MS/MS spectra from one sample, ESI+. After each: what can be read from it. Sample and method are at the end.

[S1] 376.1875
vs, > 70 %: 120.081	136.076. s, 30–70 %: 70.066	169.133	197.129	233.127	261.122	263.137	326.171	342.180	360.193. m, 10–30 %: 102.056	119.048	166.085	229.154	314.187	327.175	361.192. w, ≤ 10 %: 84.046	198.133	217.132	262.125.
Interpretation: Ranked ion formulas (unconfirmed): C19H26N3O5+ (89% of fragment height). Small ions: 120.081 C8H10N+, 102.056 C4H8NO2+, 70.066 C4H8N+. Possible markers: 120.081 (phenylalanine immonium), 70.066 (proline immonium). RT = 2.9 min

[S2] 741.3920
vs, > 70 %: 741.392 [precursor]. s, 30–70 %: 230.113 [C9H16N3O4+]	337.223	365.217	484.292	512.287. m, 10–30 %: 155.082 [C7H11N2O2+]	183.148	217.133	245.128 [C14H17N2O2+]	252.135 [C12H18N3O3+]	302.150 [C16H20N3O3+]	485.295	513.291	594.324 [C27H44N7O8+ loss of C9H9NO]. w, ≤ 10 %: 120.082 [C8H10N+]	231.117	240.172 [C12H22N3O2+]	244.130	338.228	399.203	595.332.
Interpretation: Tentatively CCC(C)C(NC(=O)C1CCCN1C(=O)CNC(=O)C1CCCN1C(=O)C(N)Cc1ccccc1)C(=O)N1CCCC1C(=O)NC(CC(N)=O)C(=O)O or a related isomer (C36H52N8O9, [M+H]+). RT = 2.6 min.
Structure candidates for C36H52N8O9 [M+H]+, most likely first: CCC(C)C(NC(=O)C1CCCN1C(=O)CNC(=O)C1CCCN1C(=O)C(N)Cc1ccccc1)C(=O)N1CCCC1C(=O)NC(CC(N)=O)C(=O)O, p=54%; CC(C)CC(NC(=O)C1CCCN1C(=O)CNC(=O)C1CCCN1C(=O)C(N)Cc1ccccc1)C(=O)N1CCCC1C(=O)NC(CC(N)=O)C(=O)O (in silico), p=3%; none of these, p=43%

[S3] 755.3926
vs, > 70 %: 212.102	229.154 [C11H21N2O3+]. s, 30–70 %: 440.250. m, 10–30 %: 184.108 [C8H14N3O2+]	230.157	441.254. w, ≤ 10 %: 70.066 [C4H8N+]	86.097 [C5H12N+]	167.081 [C8H11N2O2+]	195.076	203.066 [C7H11N2O5+]	213.106	309.150	316.148 [C8H22N5O8+]	343.198	413.203	423.224	442.256	482.226	510.218	527.247	755.391 [precursor].
Interpretation: C33H55N8O12+; most likely C33H54N8O12 as [M+H]+. No structure assigned. RT = 2.6 min

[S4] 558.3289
vs, > 70 %: 263.139 [C14H19N2O3+]	360.192 [C19H26N3O4+ loss of C10H18N2O2]. m, 10–30 %: 264.142	361.194. w, ≤ 10 %: 70.067	72.083	98.061	126.055 [C6H8NO2+]	171.149 [C9H19N2O+]	195.113 [C10H15N2O2+]	199.145 [C10H19N2O2+]	362.197.
Interpretation: Likely CC(C)C(N)C(=O)NC(C(=O)N1CCCC1C(=O)N1CCCC1C(=O)NC(Cc1ccccc1)C(=O)O)C(C)C or a close isomer (C29H43N5O6, [M+H]+). RT = 2.8 min.
Structure candidates for C29H43N5O6 [M+H]+, most likely first: CC(C)C(N)C(=O)NC(C(=O)N1CCCC1C(=O)N1CCCC1C(=O)NC(Cc1ccccc1)C(=O)O)C(C)C, p=79%; none of these, p=21%

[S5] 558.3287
vs, > 70 %: 263.139 [C14H19N2O3+]	360.192 [C19H26N3O4+ loss of C10H18N2O2]. m, 10–30 %: 264.141	361.196. w, ≤ 10 %: 70.067	98.061	126.056 [C6H8NO2+]	167.117	171.149 [C9H19N2O+]	195.113 [C10H15N2O2+]	199.145 [C10H19N2O2+]	229.155	362.199.
Interpretation: Likely CC(C)C(N)C(=O)NC(C(=O)N1CCCC1C(=O)N1CCCC1C(=O)NC(Cc1ccccc1)C(=O)O)C(C)C or a close isomer (C29H43N5O6, [M+H]+). Likely class: Polypeptides. RT = 2.8 min.
Structure candidates for C29H43N5O6 [M+H]+, most likely first: CC(C)C(N)C(=O)NC(C(=O)N1CCCC1C(=O)N1CCCC1C(=O)NC(Cc1ccccc1)C(=O)O)C(C)C, p=79%; none of these, p=21%

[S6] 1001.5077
vs, > 70 %: 1001.504 [precursor]. s, 30–70 %: 594.325. m, 10–30 %: 230.113 [C9H16N3O4+]	337.222	365.219	595.329	772.403. w, ≤ 10 %: 155.083 [C7H11N2O2+]	229.156 [C11H21N2O3+]	233.128	252.135 [C12H18N3O3+]	261.127	366.219	440.248	512.292	552.278	562.268	596.332	741.392	744.413	773.408	985.483 [C49H65N10O12+ loss of CH4].
Interpretation: Tentatively CCC(C)C(NC(=O)C1CCCN1C(=O)CNC(=O)C1CCCN1C(=O)C(Cc1ccccc1)NC(=O)C1CCCN1C(=O)C(N)Cc1ccc(O)cc1)C(=O)N1CCCC1C(=O)NC(CC(N)=O)C(=O)O or a related isomer (C50H68N10O12, [M+H]+). RT = 3.0 min.
Structure candidates for C50H68N10O12 [M+H]+, most likely first: CCC(C)C(NC(=O)C1CCCN1C(=O)CNC(=O)C1CCCN1C(=O)C(Cc1ccccc1)NC(=O)C1CCCN1C(=O)C(N)Cc1ccc(O)cc1)C(=O)N1CCCC1C(=O)NC(CC(N)=O)C(=O)O, p=38%; none of these, p=62%

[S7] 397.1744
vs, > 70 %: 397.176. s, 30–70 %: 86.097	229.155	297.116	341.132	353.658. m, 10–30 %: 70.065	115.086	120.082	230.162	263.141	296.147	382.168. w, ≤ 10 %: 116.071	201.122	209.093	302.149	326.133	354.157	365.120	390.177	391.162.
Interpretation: Small ions: 116.071 C5H10NO2+, 115.086 C5H11N2O+, 86.097 C5H12N+, 70.065 C4H8N+. Possible markers: 86.097 (leucine or isoleucine immonium), 70.065 (proline immonium). RT = 2.7 min

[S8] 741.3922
vs, > 70 %: 741.393 [precursor]. s, 30–70 %: 230.113 [C9H16N3O4+]	484.292	512.287. m, 10–30 %: 155.082 [C7H11N2O2+]	183.149 [C10H19N2O+]	217.133 [C13H17N2O+]	245.129 [C14H17N2O2+]	337.224	365.218	513.290	594.326. w, ≤ 10 %: 70.066 [C4H8N+]	120.081 [C8H10N+]	231.116	240.170 [C12H22N3O2+]	252.134 [C12H18N3O3+]	302.150 [C16H20N3O3+]	366.221	485.295	497.271	724.367 [C36H50N7O9+ loss of NH3].
Interpretation: Tentatively CCC(C)C(NC(=O)C1CCCN1C(=O)CNC(=O)C1CCCN1C(=O)C(N)Cc1ccccc1)C(=O)N1CCCC1C(=O)NC(CC(N)=O)C(=O)O or a related isomer (C36H52N8O9, [M+H]+). RT = 2.7 min.
Structure candidates for C36H52N8O9 [M+H]+, most likely first: CCC(C)C(NC(=O)C1CCCN1C(=O)CNC(=O)C1CCCN1C(=O)C(N)Cc1ccccc1)C(=O)N1CCCC1C(=O)NC(CC(N)=O)C(=O)O, p=55%; CC(C)CC(NC(=O)C1CCCN1C(=O)CNC(=O)C1CCCN1C(=O)C(N)Cc1ccccc1)C(=O)N1CCCC1C(=O)NC(CC(N)=O)C(=O)O (in silico), p=3%; none of these, p=42%

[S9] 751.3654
vs, > 70 %: 263.138	489.235 [C24H33N4O7+]	751.363 [precursor]. s, 30–70 %: 166.087 [C9H12NO2+]	169.134 [C9H17N2O+]	233.128 [C13H17N2O2+]	261.123 [C14H17N2O3+]	326.171 [C15H24N3O5+]. m, 10–30 %: 70.066 [C4H8N+]	136.075	197.129 [C10H17N2O2+]	209.091	212.101	229.154	264.142	342.183	360.191	374.171 [C19H24N3O5+]	440.251	461.240	490.239	588.303 [C29H42N5O8+ loss of C9H9NO2].
Interpretation: Likely CC(C)C(NC(=O)C1CCCN1C(=O)C(N)Cc1ccc(O)cc1)C(=O)NC(CCC(=O)O)C(=O)N1CCCC1C(=O)NC(Cc1ccccc1)C(=O)O or a close isomer (C38H50N6O10, [M+H]+). Likely class: Carboxylic acids and derivatives. RT = 2.9 min.
Structure candidates for C38H50N6O10 [M+H]+, most likely first: CC(C)C(NC(=O)C1CCCN1C(=O)C(N)Cc1ccc(O)cc1)C(=O)NC(CCC(=O)O)C(=O)N1CCCC1C(=O)NC(Cc1ccccc1)C(=O)O, p=76%; none of these, p=24%

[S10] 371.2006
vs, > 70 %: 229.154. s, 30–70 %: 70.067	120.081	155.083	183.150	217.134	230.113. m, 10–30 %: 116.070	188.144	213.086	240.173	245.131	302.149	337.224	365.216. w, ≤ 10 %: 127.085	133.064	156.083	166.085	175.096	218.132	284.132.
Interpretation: Small ions: 120.081 C8H10N+, 116.070 C5H10NO2+. Possible markers: 120.081 (phenylalanine immonium). RT = 2.7 min

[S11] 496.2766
vs, > 70 %: 183.149 [C10H19N2O+]. s, 30–70 %: 70.067	266.114 [C12H16N3O4+]	351.199. m, 10–30 %: 86.098 [C5H12N+]	183.076 [C8H11N2O3+]	211.143	229.153	257.113 [C11H17N2O5+]	286.175 [C13H24N3O4+]	352.204	379.200 [C18H27N4O5+ loss of C5H11NO2]. w, ≤ 10 %: 120.082 [C8H10N+]	169.063	171.151	184.079	184.156	185.160	201.138 [C13H17N2+]	217.118 [C9H17N2O4+]	238.116 [C6H16N5O5+]	267.120.
Interpretation: C23H38N5O7+; most likely C23H37N5O7 as [M+H]+. No structure assigned. RT = 2.6 min.
Structure candidates for C23H37N5O7 [M+H]+, most likely first: CCC(C)C(NC(=O)C1CCCN1C(=O)CNC(=O)C1CCC(=O)N1)C(=O)NC(C(=O)O)C(C)C (in silico), p=9%; CC(C)CC(NC(=O)C1CCCN1C(=O)CNC(=O)C1CCC(=O)N1)C(=O)NC(C(=O)O)C(C)C (in silico), p=3%; none of these, p=88%

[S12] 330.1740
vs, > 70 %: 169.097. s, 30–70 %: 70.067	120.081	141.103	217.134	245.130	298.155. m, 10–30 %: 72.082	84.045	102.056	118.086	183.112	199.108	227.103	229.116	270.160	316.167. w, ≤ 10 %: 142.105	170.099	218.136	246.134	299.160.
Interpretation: Small ions: 120.081 C8H10N+, 118.086 C5H12NO2+, 102.056 C4H8NO2+, 84.045 C4H6NO+. Possible markers: 120.081 (phenylalanine immonium). RT = 2.8 min

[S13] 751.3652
vs, > 70 %: 263.139 [C14H19N2O3+]	489.234	751.364 [precursor]. s, 30–70 %: 166.086 [C9H12NO2+]	169.133 [C9H17N2O+]	197.128 [C10H17N2O2+]	261.123	326.171 [C15H24N3O5+]. m, 10–30 %: 136.075 [C8H10NO+]	209.092 [C10H13N2O3+]	233.128 [C13H17N2O2+]	264.142	342.181 [C19H24N3O3+]	360.193 [C19H26N3O4+]	392.180	461.241	490.238	588.303 [C29H42N5O8+ loss of C9H9NO2]. w, ≤ 10 %: 70.067	262.126	327.171 [C19H23N2O3+]	374.172 [C19H24N3O5+].
Interpretation: Likely CC(C)C(NC(=O)C1CCCN1C(=O)C(N)Cc1ccc(O)cc1)C(=O)NC(CCC(=O)O)C(=O)N1CCCC1C(=O)NC(Cc1ccccc1)C(=O)O or a close isomer (C38H50N6O10, [M+H]+). RT = 2.9 min.
Structure candidates for C38H50N6O10 [M+H]+, most likely first: CC(C)C(NC(=O)C1CCCN1C(=O)C(N)Cc1ccc(O)cc1)C(=O)NC(CCC(=O)O)C(=O)N1CCCC1C(=O)NC(Cc1ccccc1)C(=O)O, p=78%; none of these, p=22%

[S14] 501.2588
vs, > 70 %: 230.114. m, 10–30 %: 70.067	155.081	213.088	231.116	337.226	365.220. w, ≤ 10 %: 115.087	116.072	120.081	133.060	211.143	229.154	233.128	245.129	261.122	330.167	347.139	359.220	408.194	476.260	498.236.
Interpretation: Small ions: 120.081 C8H10N+, 115.087 C5H11N2O+. RT = 2.9 min

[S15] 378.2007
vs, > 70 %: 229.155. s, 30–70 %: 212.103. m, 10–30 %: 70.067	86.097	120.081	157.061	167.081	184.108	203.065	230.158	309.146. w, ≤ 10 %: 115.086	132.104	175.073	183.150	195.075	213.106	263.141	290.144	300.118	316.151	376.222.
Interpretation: Likely magnesium adduct ion: MgC18H30N2O5+. RT = 2.6 min

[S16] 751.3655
vs, > 70 %: 263.139 [C14H19N2O3+]	489.234	751.366 [precursor]. s, 30–70 %: 229.154	233.129 [C13H17N2O2+]	261.123 [C14H17N2O3+]	326.171 [C15H24N3O5+]. m, 10–30 %: 136.076 [C8H10NO+]	166.086 [C9H12NO2+]	169.133	197.129 [C10H17N2O2+]	209.093 [C10H13N2O3+]	212.103 [C9H14N3O3+]	264.142	360.192 [C19H26N3O4+]	374.172 [C19H24N3O5+]	392.183 [C19H26N3O6+]	440.251	461.239	490.238	588.302. w, ≤ 10 %: 70.068.
Interpretation: Likely CC(C)C(NC(=O)C1CCCN1C(=O)C(N)Cc1ccc(O)cc1)C(=O)NC(CCC(=O)O)C(=O)N1CCCC1C(=O)NC(Cc1ccccc1)C(=O)O or a close isomer (C38H50N6O10, [M+H]+). RT = 2.9 min.
Structure candidates for C38H50N6O10 [M+H]+, most likely first: CC(C)C(NC(=O)C1CCCN1C(=O)C(N)Cc1ccc(O)cc1)C(=O)NC(CCC(=O)O)C(=O)N1CCCC1C(=O)NC(Cc1ccccc1)C(=O)O, p=76%; none of these, p=24%

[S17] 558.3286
vs, > 70 %: 263.139 [C14H19N2O3+]	360.191 [C19H26N3O4+ loss of C10H18N2O2]. s, 30–70 %: 361.194. m, 10–30 %: 70.068	126.056 [C6H8NO2+]	136.079	166.086 [C9H12NO2+]	171.149 [C9H19N2O+]	217.134 [C13H17N2O+]. w, ≤ 10 %: 86.097 [C5H12N+]	120.080 [C8H10N+]	155.120	175.109 [C7H15N2O3+]	195.113 [C10H15N2O2+]	199.145 [C10H19N2O2+]	212.099	229.154	230.159	245.133 [C19H17+]	264.147 [C12H18N5O2+]	326.209 [C16H28N3O4+]	327.136 [C18H19N2O4+].
Interpretation: Likely CC(C)C(N)C(=O)NC(C(=O)N1CCCC1C(=O)N1CCCC1C(=O)NC(Cc1ccccc1)C(=O)O)C(C)C or a close isomer (C29H43N5O6, [M+H]+). RT = 3.0 min.
Structure candidates for C29H43N5O6 [M+H]+, most likely first: CC(C)C(N)C(=O)NC(C(=O)N1CCCC1C(=O)N1CCCC1C(=O)NC(Cc1ccccc1)C(=O)O)C(C)C, p=75%; none of these, p=25%

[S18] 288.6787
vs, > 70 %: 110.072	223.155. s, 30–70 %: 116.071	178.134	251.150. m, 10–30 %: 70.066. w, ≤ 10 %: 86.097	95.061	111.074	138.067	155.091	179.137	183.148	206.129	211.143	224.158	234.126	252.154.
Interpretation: Small ions: 86.097 C5H12N+, 70.066 C4H8N+. RT = 2.6 min

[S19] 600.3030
vs, > 70 %: 201.139 [C13H17N2+]. s, 30–70 %: 132.081 [C9H10N+]	229.133 [C14H17N2O+]	257.128. m, 10–30 %: 202.142	211.143	356.183 [C16H26N3O6+]	600.305 [precursor]. w, ≤ 10 %: 70.067	133.083	166.061 [C7H8N3O2+]	183.150 [C10H19N2O+]	213.159	217.135 [C13H17N2O+]	230.140	258.132	259.131	279.139 [C19H19O2+]	326.211	483.220	503.252 [C25H35N4O7+ loss of C5H7NO]	554.260 [C28H36N5O7+ loss of C2H6O].
Interpretation: Ion formula probably C30H42N5O8+. This spectrum alone may not be enough to confirm it. RT = 3.0 min

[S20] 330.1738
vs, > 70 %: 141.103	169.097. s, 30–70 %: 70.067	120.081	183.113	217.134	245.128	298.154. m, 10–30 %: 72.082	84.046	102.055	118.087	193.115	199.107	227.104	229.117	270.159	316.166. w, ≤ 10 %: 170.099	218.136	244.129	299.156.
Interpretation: Small ions: 120.081 C8H10N+, 118.087 C5H12NO2+, 102.055 C4H8NO2+. Possible markers: 120.081 (phenylalanine immonium). RT = 2.8 min

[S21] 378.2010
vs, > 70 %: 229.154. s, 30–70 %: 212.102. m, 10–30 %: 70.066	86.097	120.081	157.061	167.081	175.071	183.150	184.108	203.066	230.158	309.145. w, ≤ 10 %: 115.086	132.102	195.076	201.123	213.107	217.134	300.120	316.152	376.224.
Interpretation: Likely magnesium adduct ion: MgC18H30N2O5+. RT = 2.7 min

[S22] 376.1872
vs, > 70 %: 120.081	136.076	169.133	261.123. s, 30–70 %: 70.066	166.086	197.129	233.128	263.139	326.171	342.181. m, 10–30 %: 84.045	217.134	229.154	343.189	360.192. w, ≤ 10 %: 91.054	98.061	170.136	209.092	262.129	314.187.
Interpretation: Ranked ion formulas (unconfirmed): C19H26N3O5+ (91% of fragment height). Small ions: 120.081 C8H10N+, 98.061 C5H8NO+, 91.054 C7H7+, 84.045 C4H6NO+. Possible markers: 120.081 (phenylalanine immonium). RT = 2.9 min

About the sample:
Source: Pseudomonas aeruginosa
MS platform: maXis
Method: Bruker maXis LC-MS/MS
Strain: PA14
Title: MIMB Feature Based Molecular Networking for Metabolite Annotation Sample Data
Keywords: Pseudomonas aeruginosa
